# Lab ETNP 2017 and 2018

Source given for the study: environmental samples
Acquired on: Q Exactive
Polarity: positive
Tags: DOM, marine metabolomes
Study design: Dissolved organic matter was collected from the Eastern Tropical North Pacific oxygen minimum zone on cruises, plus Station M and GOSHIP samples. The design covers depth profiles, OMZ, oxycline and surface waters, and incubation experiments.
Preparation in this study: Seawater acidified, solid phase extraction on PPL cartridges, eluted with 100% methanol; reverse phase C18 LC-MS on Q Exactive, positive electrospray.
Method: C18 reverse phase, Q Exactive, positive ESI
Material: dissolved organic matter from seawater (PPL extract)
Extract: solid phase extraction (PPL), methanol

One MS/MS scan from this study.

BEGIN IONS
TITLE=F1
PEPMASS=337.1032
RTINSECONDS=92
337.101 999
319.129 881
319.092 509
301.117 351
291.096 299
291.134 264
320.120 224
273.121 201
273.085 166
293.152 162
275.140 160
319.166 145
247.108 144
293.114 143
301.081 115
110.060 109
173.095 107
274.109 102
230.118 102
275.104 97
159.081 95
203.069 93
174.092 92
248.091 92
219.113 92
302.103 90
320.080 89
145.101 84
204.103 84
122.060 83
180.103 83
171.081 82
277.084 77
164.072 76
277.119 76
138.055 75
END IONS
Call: Composition C15H17N2O7+; not identified further. This ion alone may not settle the call.
